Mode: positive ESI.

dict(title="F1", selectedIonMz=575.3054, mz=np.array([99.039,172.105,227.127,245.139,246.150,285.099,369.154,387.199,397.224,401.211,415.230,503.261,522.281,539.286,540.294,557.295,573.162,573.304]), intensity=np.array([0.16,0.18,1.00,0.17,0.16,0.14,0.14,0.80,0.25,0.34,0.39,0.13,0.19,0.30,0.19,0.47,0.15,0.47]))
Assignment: Ion formula probably C28H47O12+. A better scan would help confirm this. Estimated probability 0.81. Elutes at 4.7 min.
Annotated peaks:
- 227.127: C12H19O4+
- 245.139: C12H21O5+
- 369.154: C18H25O8+
- 387.199: C19H31O8+
- 415.230: C21H35O8+
- 503.261: C28H39O8+ loss of H8O4
- 522.281: C28H42O9+•
- 539.286: C28H43O10+ loss of 2 H2O
- 540.294: C28H44O10+•
- 557.295: C28H45O11+ loss of H2O

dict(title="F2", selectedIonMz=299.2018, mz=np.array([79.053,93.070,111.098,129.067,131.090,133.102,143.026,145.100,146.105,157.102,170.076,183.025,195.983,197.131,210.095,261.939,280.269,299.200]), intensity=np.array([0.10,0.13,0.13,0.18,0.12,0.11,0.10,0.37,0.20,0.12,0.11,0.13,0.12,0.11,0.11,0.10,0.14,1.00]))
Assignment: Ion formula probably C20H27O2+. A better scan would help confirm this. Elutes at 4.8 min.

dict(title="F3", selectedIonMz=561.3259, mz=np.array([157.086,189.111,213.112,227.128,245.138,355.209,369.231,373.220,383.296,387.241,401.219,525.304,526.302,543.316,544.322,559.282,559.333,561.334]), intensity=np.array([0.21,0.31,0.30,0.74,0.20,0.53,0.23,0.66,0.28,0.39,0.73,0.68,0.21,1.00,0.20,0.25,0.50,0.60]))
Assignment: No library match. No formula scored well. Neutral losses: H2O to 543.316, 2 H2O to 525.304. Elutes at 4.8 min.

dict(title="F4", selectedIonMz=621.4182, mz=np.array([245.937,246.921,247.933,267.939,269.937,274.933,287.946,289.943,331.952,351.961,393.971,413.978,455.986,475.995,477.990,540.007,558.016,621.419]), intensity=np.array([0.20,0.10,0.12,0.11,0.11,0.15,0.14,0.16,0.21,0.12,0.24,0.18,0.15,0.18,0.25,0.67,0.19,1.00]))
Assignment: The ion is C30H62NaO11+. This ion alone may not settle the call. Some main peaks are unassigned, so the spectrum may be mixed. Elutes at 4.8 min.

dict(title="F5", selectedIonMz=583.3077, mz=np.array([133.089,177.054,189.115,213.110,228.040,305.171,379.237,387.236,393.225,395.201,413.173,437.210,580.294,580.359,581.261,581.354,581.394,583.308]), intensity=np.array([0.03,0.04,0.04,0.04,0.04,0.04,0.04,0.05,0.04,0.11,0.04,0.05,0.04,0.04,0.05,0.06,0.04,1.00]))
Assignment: The ion is C28H48NaO11+. This ion alone may not settle the call. Elutes at 4.8 min.

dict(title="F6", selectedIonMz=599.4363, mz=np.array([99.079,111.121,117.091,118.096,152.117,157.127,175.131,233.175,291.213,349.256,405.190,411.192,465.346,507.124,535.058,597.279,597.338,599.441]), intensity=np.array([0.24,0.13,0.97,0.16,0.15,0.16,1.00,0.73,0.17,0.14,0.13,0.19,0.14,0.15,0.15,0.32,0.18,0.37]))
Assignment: Ion formula probably C30H63O11+. Some main peaks are unassigned, so the spectrum may be mixed. Elutes at 4.8 min.

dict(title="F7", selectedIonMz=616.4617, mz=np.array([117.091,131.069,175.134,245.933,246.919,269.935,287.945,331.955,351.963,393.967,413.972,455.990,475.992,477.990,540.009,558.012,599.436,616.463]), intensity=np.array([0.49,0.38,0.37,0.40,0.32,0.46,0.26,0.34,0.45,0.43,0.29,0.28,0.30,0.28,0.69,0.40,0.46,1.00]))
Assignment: The ion is C30H66NO11+. Some main peaks are unassigned, so the spectrum may be mixed. Elutes at 4.8 min.

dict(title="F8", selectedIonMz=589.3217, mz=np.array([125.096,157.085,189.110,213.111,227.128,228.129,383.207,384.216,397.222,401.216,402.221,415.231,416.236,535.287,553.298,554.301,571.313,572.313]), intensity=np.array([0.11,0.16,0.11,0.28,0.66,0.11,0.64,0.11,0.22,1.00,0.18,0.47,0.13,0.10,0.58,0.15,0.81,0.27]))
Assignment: Ion formula probably C29H49O12+. Elutes at 4.9 min.
Annotated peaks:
- 125.096: C8H13O+
- 157.085: C8H13O3+
- 213.111: C11H17O4+
- 227.128: C12H19O4+
- 383.207: C20H31O7+
- 397.222: C21H33O7+
- 401.216: C20H33O8+
- 415.231: C21H35O8+
- 535.287: C29H43O9+ loss of 3 H2O
- 553.298: C29H45O10+ loss of 2 H2O

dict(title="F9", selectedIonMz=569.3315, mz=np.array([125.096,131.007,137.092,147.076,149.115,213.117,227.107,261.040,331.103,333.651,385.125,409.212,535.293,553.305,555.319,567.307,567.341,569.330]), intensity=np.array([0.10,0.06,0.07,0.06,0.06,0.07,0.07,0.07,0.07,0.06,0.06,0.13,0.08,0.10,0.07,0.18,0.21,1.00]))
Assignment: Ion formula probably C30H49O10+. A better scan would help confirm this. Elutes at 4.9 min.

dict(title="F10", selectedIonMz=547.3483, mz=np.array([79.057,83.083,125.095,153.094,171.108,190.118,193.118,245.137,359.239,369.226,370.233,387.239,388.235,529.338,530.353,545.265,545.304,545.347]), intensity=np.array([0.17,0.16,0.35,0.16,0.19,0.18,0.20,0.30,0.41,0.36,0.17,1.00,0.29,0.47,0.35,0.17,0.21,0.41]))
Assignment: Ion formula probably C28H51O10+. A better scan would help confirm this. Elutes at 4.9 min.

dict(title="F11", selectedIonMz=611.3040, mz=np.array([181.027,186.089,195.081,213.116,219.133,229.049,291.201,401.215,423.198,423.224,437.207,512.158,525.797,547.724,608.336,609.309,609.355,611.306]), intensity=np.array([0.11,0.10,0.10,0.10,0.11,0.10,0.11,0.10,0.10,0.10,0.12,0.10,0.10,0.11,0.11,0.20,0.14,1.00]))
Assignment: Ion formula probably C29H48NaO12+. A better scan would help confirm this. Elutes at 4.9 min.

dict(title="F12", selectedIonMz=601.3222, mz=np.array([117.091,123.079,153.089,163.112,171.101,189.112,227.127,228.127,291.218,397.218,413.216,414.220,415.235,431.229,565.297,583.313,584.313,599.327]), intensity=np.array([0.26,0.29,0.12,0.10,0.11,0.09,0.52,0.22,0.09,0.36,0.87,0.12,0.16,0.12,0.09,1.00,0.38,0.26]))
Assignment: The ion is C30H49O12+. A better scan would help confirm this. Estimated probability 0.91. Elutes at 4.9 min.
Annotated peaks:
- 117.091: C6H13O2+
- 163.112: C11H15O+
- 171.101: C9H15O3+
- 189.112: C9H17O4+
- 227.127: C12H19O4+
- 413.216: C21H33O8+
- 583.313: C30H47O11+ loss of H2O

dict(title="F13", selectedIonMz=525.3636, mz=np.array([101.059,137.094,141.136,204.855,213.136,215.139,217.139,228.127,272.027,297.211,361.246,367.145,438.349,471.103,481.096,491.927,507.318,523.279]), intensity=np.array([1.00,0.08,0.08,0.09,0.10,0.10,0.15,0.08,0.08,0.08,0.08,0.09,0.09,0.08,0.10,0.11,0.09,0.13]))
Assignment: Ion formula probably C26H53O10+. Estimated probability 0.57. Elutes at 5.0 min.
Annotated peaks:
- 101.059: C5H9O2+

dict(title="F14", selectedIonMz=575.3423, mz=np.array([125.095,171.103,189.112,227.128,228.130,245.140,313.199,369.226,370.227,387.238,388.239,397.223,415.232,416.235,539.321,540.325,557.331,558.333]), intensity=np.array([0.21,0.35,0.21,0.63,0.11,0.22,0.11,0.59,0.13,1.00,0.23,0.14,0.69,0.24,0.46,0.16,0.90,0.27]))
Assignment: Ion formula probably C29H51O11+. Elutes at 5.0 min.
Annotated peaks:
- 125.095: C8H13O+
- 189.112: C9H17O4+
- 227.128: C12H19O4+
- 369.226: C20H33O6+
- 387.238: C20H35O7+
- 397.223: C21H33O7+
- 415.232: C21H35O8+
- 539.321: C29H47O9+ loss of 2 H2O
- 557.331: C29H49O10+ loss of H2O

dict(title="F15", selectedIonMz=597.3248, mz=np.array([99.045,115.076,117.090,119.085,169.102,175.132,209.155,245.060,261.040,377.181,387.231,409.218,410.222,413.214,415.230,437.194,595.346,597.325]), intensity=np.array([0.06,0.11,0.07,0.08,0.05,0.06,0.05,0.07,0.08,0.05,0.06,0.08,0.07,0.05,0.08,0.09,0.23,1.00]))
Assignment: The ion is C29H50NaO11+. A better scan would help confirm this. Elutes at 5.0 min.
